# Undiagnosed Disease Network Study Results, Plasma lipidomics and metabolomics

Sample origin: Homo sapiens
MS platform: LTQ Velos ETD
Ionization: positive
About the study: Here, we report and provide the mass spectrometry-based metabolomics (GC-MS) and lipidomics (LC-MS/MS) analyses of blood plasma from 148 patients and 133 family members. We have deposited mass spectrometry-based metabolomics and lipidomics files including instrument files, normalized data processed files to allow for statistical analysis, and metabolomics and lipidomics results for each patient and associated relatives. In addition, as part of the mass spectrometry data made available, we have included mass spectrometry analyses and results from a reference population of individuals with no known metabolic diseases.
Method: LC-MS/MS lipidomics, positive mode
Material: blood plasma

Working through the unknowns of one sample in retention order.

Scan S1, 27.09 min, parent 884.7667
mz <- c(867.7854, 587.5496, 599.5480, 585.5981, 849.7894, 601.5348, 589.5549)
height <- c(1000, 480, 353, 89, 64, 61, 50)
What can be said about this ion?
Ion formula probably C56H102NO6+. Some main peaks are unassigned, so the spectrum may be mixed.

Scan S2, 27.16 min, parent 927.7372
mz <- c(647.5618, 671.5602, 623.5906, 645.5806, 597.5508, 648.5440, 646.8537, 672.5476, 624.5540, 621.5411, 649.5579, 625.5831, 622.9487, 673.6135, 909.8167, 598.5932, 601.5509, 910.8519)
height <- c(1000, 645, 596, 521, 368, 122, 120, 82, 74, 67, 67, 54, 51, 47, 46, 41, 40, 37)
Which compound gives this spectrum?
Ion C59H100NaO6+, likely [M+Na]+ of C59H100O6; structure open. This scan alone may not settle the call.
Fragment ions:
- 601.5509 = C38H74NaO3+
- 647.5618 = C41H75O5+
- 671.5602 = C43H75O5+
- 673.6135 = C44H81O4+

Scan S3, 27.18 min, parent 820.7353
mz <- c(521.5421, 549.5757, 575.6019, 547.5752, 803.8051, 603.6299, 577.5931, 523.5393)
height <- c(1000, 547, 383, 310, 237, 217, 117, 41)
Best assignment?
Composition C51H98NO6+; not identified further. This scan alone may not settle the call.

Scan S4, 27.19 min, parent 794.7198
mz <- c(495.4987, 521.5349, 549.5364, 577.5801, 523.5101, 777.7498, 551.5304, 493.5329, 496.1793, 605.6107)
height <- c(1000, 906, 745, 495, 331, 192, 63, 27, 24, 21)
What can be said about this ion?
Composition C49H96NO6+; not identified further. This scan alone may not settle the call.

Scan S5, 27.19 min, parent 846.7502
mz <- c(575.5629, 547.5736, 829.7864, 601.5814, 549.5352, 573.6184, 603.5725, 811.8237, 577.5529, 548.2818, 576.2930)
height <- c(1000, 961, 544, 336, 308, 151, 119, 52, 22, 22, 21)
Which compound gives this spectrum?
Composition C53H100NO6+; not identified further. This scan alone may not settle the call.

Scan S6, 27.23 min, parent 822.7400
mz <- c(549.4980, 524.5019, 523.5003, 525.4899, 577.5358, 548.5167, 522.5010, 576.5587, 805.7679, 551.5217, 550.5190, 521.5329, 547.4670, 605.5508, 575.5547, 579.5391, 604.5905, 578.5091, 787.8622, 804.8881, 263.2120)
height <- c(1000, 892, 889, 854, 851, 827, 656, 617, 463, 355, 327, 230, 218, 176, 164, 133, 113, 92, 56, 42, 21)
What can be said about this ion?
Ion formula probably C51H98NO6+. The selected precursor is its M+2 isotope peak.

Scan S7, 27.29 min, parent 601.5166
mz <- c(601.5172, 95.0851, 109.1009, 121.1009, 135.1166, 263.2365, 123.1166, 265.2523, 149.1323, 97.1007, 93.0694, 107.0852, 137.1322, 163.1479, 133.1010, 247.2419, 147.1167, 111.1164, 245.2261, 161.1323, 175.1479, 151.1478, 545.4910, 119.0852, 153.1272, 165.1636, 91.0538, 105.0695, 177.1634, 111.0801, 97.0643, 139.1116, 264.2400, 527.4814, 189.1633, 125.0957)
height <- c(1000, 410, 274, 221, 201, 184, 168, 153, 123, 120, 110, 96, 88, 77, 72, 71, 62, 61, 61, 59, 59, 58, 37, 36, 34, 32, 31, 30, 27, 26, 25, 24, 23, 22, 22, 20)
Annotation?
Ion formula probably C39H69O4+.
Fragment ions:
- 91.0538 = C7H7+
- 93.0694 = C7H9+
- 95.0851 = C7H11+
- 97.0643 = C6H9O+
- 97.1007 = C7H13+
- 105.0695 = C8H9+
- 107.0852 = C8H11+
- 109.1009 = C8H13+
- 111.0801 = C7H11O+
- 111.1164 = C8H15+
- 119.0852 = C9H11+
- 121.1009 = C9H13+
- 123.1166 = C9H15+
- 125.0957 = C8H13O+
- 133.1010 = C10H13+
- 135.1166 = C10H15+
- 137.1322 = C10H17+
- 139.1116 = C9H15O+
- 147.1167 = C11H15+
- 149.1323 = C11H17+
- 151.1478 = C11H19+
- 153.1272 = C10H17O+
- 161.1323 = C12H17+
- 163.1479 = C12H19+
- 165.1636 = C12H21+
- 175.1479 = C13H19+
- 177.1634 = C13H21+
- 189.1633 = C14H21+
- 245.2261 = C18H29+
- 247.2419 = C18H31+
- 263.2365 = C18H31O+
- 265.2523 = C18H33O+
- 527.4814 = C36H63O2+ (loss of C3H6O2)
- 545.4910 = C36H65O3+ (loss of C3H4O)
- 601.5172 = C39H69O4+ precursor

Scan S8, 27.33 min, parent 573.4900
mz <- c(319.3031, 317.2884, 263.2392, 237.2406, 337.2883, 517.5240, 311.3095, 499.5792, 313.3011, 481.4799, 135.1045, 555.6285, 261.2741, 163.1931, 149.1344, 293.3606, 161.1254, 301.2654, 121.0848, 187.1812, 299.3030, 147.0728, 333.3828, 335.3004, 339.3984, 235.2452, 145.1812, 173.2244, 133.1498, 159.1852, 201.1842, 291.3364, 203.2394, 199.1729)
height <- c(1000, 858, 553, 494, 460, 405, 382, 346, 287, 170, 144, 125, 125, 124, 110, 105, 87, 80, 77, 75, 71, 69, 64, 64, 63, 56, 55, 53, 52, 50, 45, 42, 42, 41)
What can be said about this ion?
Ion formula probably C34H69O4S+. This scan alone may not settle the call.

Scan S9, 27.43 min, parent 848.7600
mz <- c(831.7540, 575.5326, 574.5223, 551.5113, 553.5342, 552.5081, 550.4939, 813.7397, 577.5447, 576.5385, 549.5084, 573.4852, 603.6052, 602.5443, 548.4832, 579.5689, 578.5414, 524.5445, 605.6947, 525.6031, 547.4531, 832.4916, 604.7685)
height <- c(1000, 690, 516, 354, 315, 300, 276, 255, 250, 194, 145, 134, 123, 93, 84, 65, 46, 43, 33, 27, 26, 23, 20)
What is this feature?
Ion formula probably C53H100NO6+. The selected precursor is its M+2 isotope peak.

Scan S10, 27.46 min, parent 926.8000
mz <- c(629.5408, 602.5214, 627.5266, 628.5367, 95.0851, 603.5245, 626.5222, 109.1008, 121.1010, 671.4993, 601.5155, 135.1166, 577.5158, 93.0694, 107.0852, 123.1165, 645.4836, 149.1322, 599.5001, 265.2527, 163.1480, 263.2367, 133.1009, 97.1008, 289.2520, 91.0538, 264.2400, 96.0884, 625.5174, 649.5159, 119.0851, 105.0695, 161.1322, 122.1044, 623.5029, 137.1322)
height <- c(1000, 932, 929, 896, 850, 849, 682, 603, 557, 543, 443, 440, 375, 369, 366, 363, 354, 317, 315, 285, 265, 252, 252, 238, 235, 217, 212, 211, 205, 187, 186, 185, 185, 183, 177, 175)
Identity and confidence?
Composition C59H106NO6+; not identified further. The selected precursor is its M+2 isotope peak.

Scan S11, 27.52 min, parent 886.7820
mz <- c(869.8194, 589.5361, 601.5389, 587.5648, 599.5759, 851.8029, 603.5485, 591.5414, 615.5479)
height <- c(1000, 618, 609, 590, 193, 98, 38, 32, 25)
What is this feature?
Ion formula probably C56H104NO6+.
Fragment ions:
- 587.5648 = C39H73NO2+•
- 589.5361 = C35H73O6+
- 599.5759 = C41H75O2+
- 601.5389 = C36H73O6+

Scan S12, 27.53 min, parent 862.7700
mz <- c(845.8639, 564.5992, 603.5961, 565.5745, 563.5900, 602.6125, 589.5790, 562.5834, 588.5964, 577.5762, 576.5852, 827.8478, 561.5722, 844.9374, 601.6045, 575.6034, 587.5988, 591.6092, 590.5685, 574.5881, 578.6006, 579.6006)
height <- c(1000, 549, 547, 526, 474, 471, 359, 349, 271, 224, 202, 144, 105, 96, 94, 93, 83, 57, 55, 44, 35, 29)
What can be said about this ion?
Ion formula probably C54H102NO6+. The selected precursor is its M+2 isotope peak.

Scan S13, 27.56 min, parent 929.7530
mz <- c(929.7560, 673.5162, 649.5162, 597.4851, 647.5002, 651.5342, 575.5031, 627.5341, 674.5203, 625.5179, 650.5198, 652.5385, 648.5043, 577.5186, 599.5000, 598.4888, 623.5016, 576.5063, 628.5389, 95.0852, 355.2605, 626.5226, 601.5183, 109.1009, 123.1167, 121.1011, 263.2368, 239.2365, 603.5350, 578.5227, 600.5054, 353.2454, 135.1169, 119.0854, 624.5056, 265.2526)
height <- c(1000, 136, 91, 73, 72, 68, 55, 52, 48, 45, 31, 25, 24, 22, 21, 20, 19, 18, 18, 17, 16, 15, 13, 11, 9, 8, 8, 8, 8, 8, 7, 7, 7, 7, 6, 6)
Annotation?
Ion formula probably C59H102NaO6+.
Fragment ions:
- 95.0852 = C7H11+
- 109.1009 = C8H13+
- 119.0854 = C9H11+
- 121.1011 = C9H13+
- 123.1167 = C9H15+
- 135.1169 = C10H15+
- 239.2365 = C16H31O+
- 263.2368 = C18H31O+
- 265.2526 = C18H33O+
- 355.2605 = C22H36NaO2+
- 575.5031 = C37H67O4+
- 577.5186 = C37H69O4+
- 601.5183 = C39H69O4+
- 603.5350 = C39H71O4+
- 627.5341 = C41H71O4+
- 651.5342 = C43H71O4+
- 673.5162 = C43H70NaO4+
- 929.7560 = C59H102NaO6+ precursor

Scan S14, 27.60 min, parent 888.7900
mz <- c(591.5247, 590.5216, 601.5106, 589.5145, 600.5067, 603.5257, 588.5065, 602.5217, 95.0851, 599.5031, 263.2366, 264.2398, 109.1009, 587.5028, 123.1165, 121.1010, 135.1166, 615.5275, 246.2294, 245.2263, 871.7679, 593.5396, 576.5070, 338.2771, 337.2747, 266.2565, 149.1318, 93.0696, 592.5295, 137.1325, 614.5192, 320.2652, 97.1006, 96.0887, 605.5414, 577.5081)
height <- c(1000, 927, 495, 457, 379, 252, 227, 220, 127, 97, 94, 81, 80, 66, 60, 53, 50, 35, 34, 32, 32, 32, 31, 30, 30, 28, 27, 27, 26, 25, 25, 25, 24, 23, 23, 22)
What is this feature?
Ion formula probably C56H104NO6+. The selected precursor is its M+2 isotope peak.

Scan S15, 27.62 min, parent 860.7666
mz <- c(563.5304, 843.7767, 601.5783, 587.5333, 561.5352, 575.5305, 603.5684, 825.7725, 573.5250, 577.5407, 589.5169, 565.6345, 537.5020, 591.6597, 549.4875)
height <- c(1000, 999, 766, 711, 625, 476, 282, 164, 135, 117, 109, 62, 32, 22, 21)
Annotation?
Ion formula probably C54H102NO6+.

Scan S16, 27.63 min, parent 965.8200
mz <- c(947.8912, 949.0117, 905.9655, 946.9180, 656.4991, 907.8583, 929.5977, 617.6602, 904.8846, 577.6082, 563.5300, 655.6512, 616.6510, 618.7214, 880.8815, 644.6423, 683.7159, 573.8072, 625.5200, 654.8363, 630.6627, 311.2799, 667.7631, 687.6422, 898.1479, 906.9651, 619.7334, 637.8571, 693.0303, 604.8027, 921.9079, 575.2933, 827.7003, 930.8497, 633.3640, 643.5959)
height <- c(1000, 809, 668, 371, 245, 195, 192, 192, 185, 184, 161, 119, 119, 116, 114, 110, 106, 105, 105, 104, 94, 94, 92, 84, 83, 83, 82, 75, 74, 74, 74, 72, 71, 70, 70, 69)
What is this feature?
Ion formula probably C61H109N2O6+. This ion alone may not settle the call.
